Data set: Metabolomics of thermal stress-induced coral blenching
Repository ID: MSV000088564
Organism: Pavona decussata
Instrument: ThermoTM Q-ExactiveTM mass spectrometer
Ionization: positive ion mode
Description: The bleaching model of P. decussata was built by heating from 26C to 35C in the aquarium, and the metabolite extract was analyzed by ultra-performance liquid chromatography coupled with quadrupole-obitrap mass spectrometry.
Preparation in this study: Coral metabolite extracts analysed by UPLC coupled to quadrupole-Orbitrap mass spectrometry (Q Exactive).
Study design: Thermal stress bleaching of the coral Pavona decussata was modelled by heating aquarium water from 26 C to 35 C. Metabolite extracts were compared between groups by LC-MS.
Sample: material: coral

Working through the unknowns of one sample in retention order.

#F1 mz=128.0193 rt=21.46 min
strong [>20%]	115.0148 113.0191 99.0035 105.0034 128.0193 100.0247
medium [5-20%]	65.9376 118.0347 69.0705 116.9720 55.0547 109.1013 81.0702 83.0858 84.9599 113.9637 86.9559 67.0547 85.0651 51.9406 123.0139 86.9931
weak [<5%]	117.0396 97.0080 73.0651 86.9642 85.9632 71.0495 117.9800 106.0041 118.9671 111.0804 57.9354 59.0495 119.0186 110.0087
Losses from the precursor: CO to 100.0247. No formula scored well. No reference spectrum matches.

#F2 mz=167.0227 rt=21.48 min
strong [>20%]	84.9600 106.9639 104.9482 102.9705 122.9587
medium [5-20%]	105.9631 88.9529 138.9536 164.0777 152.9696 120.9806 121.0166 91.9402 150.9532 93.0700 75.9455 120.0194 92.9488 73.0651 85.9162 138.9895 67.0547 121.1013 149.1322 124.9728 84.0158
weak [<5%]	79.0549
Likely inorganic or metal-containing ion.

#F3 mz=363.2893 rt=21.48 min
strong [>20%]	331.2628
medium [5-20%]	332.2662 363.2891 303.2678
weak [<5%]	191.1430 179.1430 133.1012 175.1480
Likely formula C23H38O3 ([M+H]+, ion C23H39O3+).
Fragment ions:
191.1430 = C13H19O+
303.2678 = C21H35O+
331.2628 = C22H35O2+
363.2891 = precursor

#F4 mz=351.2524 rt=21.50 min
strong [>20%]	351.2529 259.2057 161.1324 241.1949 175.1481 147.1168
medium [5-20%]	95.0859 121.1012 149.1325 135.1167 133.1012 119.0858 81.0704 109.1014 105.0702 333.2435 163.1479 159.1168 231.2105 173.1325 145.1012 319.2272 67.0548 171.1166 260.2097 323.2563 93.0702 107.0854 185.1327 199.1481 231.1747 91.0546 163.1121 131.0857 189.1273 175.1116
Probably MG 18:4, C21H34O4, as [M+H]+.
Fragment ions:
67.0548 = C5H7+
81.0704 = C6H9+
91.0546 = C7H7+
93.0702 = C7H9+
95.0859 = C7H11+
105.0702 = C8H9+
107.0854 = C8H11+
109.1014 = C8H13+
119.0858 = C9H11+
121.1012 = C9H13+
131.0857 = C10H11+
133.1012 = C10H13+
135.1167 = C10H15+
145.1012 = C11H13+
147.1168 = C11H15+
149.1325 = C11H17+
159.1168 = C12H15+
161.1324 = C12H17+
163.1121 = C11H15O+
163.1479 = C12H19+
171.1166 = C13H15+
173.1325 = C13H17+
175.1116 = C12H15O+
175.1481 = C13H19+
185.1327 = C14H17+
189.1273 = C13H17O+
231.1747 = C16H23O+
231.2105 = C17H27+
241.1949 = C18H25+
259.2057 = C18H27O+
319.2272 = C20H31O3+
333.2435 = C21H33O3+
351.2529 = precursor

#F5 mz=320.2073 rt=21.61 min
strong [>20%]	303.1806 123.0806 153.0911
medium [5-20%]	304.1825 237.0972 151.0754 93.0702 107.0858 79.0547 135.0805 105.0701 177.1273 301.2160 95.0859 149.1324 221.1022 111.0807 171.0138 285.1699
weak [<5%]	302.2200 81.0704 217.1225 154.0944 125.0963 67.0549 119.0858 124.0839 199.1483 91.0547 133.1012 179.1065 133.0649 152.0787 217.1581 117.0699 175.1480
Tentative composition C15H30NO6+. This spectrum alone may not be enough to confirm it.
Fragment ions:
79.0547 = C6H7+
81.0704 = C6H9+
93.0702 = C7H9+
95.0859 = C7H11+
105.0701 = C8H9+
107.0858 = C8H11+
111.0807 = C7H11O+
123.0806 = C8H11O+
135.0805 = C9H11O+
149.1324 = C11H17+
151.0754 = C9H11O2+
153.0911 = C9H13O2+
177.1273 = C12H17O+
221.1022 = C9H17O6+
285.1699 = C15H25O5+
303.1806 = C15H27O6+

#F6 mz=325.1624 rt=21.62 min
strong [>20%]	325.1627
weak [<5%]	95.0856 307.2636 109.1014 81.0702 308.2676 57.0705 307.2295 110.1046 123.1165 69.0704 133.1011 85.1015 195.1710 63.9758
Tentative composition C15H26NaO6+. This spectrum alone may not be enough to confirm it.
Fragment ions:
57.0705 = C4H9+
69.0704 = C5H9+
81.0702 = C6H9+
85.1015 = C6H13+
95.0856 = C7H11+
109.1014 = C8H13+
123.1165 = C9H15+
133.1011 = C10H13+
325.1627 = precursor

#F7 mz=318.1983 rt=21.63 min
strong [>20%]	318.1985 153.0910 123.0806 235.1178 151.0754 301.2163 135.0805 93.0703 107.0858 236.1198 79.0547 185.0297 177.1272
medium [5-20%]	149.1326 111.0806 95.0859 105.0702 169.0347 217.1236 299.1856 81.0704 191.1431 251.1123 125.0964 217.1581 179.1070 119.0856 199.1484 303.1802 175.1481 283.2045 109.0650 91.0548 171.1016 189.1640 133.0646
Small ions: 149.1326 C11H17+, 119.0856 C9H11+, 111.0806 C7H11O+, 109.0650 C7H9O+, 107.0858 C8H11+, 105.0702 C8H9+, 95.0859 C7H11+, 93.0703 C7H9+, 91.0548 C7H7+, 81.0704 C6H9+, 79.0547 C6H7+. No formula scored well. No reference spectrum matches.

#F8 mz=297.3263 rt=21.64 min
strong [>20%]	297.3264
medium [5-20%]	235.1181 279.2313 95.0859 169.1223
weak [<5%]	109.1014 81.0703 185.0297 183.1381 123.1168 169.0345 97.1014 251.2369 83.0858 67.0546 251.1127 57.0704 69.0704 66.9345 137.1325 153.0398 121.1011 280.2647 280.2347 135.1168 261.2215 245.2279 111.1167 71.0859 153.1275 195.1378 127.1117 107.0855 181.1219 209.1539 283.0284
Small ions: 111.1167 C8H15+, 97.1014 C7H13+, 95.0859 C7H11+, 83.0858 C6H11+, 81.0703 C6H9+, 71.0859 C5H11+, 69.0704 C5H9+, 67.0546 C5H7+, 57.0704 C4H9+. No formula scored well. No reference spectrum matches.
